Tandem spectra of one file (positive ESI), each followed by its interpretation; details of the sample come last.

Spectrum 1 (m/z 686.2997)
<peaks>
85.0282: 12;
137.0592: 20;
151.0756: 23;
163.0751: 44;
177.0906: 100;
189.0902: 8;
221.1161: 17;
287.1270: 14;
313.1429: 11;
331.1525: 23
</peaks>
[M+NH4]+ of C32H44O15; a weak lead is COc1cc(C2Oc3c(OC)cc(CCCOC4OC(CO)C(O)C(O)C4O)cc3C2COC2OC(C)C(O)C(O)C2O)ccc1O or something close to it. Likely class: 2-arylbenzofuran flavonoids. Retention 176 s.
Chance of each structure for C32H44O15 [M+NH4]+: COc1cc(C2Oc3c(OC)cc(CCCO)cc3C2COC2OC(COC3OC(C)C(O)C(O)C3O)C(O)C(O)C2O)ccc1O 18% | COc1cc(C2Oc3c(OC)cc(CCCOC4OC(CO)C(O)C(O)C4O)cc3C2COC2OC(C)C(O)C(O)C2O)ccc1O 14% | COc1cc(C2Oc3c(OC)cc(CCCO)cc3C2COC2OC(CO)C(O)C(O)C2O)ccc1OC1OC(C)C(O)C(O)C1O (in silico) 6% | not listed 62%
Assigned peaks: 85.0282 = C4H5O2+ | 137.0592 = C8H9O2+ | 151.0756 = C9H11O2+ | 163.0751 = C10H11O2+ | 177.0906 = C11H13O2+ | 189.0902 = C12H13O2+ | 221.1161 = C13H17O3+ | 287.1270 = C17H19O4+ | 313.1429 = C19H21O4+ | 331.1525 = C19H23O5+

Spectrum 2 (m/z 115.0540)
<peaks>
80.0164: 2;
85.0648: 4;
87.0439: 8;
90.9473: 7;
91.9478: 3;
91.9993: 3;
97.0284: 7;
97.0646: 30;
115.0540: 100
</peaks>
No annotation. Retention 177 s.

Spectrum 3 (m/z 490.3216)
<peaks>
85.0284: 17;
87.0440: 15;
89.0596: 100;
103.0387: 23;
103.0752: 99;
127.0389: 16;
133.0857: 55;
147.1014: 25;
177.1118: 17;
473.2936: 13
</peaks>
Tentatively COCCOCCOCCOCCOCCOCCOCCOCCOCCOCCO (C21H44O11, [M+NH4]+). Likely class: Organooxygen compounds. Retention 177 s.
Chance of each structure for C21H44O11 [M+NH4]+: COCCOCCOCCOCCOCCOCCOCCOCCOCCOCCO 69% | not listed 31%
Assigned peaks: 85.0284 = C4H5O2+ | 87.0440 = C4H7O2+ | 89.0596 = C4H9O2+ | 103.0387 = C4H7O3+ | 103.0752 = C5H11O2+ | 127.0389 = C6H7O3+ | 133.0857 = C6H13O3+ | 147.1014 = C7H15O3+ | 177.1118 = C8H17O4+ | 473.2936 = C21H45O11+

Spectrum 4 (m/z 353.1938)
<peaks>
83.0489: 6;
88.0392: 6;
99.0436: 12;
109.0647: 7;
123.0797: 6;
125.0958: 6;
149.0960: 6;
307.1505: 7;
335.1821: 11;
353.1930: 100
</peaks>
By mass alone: 149.0960 C10H13O+, 109.0647 C7H9O+, 99.0436 C5H7O2+, 88.0392 C3H6NO2+, 83.0489 C5H7O+. Retention 178 s.

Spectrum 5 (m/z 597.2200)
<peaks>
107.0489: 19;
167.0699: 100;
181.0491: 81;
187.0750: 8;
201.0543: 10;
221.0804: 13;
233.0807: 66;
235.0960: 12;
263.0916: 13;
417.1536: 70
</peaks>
[M+H]+ of C28H36O14; a weak lead is COc1cc(C(=O)C2COC(c3cc(OC)c(OC4OC(CO)C(O)C(O)C4O)c(OC)c3)C2CO)cc(OC)c1O or something close to it. Likely class: Lignan glycosides. Retention 179 s.
Assigned peaks: 107.0489 = C7H7O+ | 167.0699 = C9H11O3+ | 181.0491 = C9H9O4+ | 187.0750 = C12H11O2+ | 201.0543 = C12H9O3+ | 221.0804 = C12H13O4+ | 233.0807 = C13H13O4+ | 235.0960 = C13H15O4+ | 263.0916 = C14H15O5+ | 417.1536 = C22H25O8+

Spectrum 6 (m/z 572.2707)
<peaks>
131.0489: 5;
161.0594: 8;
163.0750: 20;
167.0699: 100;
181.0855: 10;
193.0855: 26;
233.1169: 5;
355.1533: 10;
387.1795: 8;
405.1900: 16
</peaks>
[M+NH4]+ of C27H38O12; a weak lead is Ssioriside, COc1cc(CC(CO)C(COC2OCC(O)C(O)C2O)Cc2cc(OC)c(O)c(OC)c2)cc(OC)c1O or something close to it. Likely class: Lignan glycosides. Retention 180 s.
Chance of each structure for C27H38O12 [M+NH4]+: Ssioriside, COc1cc(CC(CO)C(COC2OCC(O)C(O)C2O)Cc2cc(OC)c(O)c(OC)c2)cc(OC)c1O 69% | not listed 31%
Assigned peaks: 131.0489 = C9H7O+ | 161.0594 = C10H9O2+ | 163.0750 = C10H11O2+ | 167.0699 = C9H11O3+ | 181.0855 = C10H13O3+ | 193.0855 = C11H13O3+ | 233.1169 = C14H17O3+ | 405.1900 = C22H29O7+

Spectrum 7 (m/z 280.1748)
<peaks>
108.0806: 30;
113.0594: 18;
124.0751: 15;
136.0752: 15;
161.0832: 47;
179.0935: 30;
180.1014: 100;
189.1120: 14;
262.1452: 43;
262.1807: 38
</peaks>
Best ion formula, uncertain: C12H26NO6+. Retention 181 s.
Assigned peaks: 113.0594 = C6H9O2+ | 161.0832 = C10H11NO+• | 179.0935 = C10H13NO2+• | 180.1014 = C10H14NO2+ | 189.1120 = C9H17O4+

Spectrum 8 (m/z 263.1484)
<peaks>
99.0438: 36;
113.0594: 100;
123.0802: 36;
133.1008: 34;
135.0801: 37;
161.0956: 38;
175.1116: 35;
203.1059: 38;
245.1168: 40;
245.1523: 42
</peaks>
Best ion formula, uncertain: C12H23O6+. Retention 182 s.
Chance of each structure for C12H22O6 [M+H]+: CC1(C)OCC(C2OC(C)(C)OC2C(O)CO)O1 14% | not listed 86%
Assigned peaks: 99.0438 = C5H7O2+ | 113.0594 = C6H9O2+ | 123.0802 = C8H11O+ | 133.1008 = C10H13+ | 135.0801 = C9H11O+ | 161.0956 = C11H13O+

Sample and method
Study organism: Homo sapiens
MS platform: Q Exactive
Sample: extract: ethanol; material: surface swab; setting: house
Title: Homechem LCMS data
Accession: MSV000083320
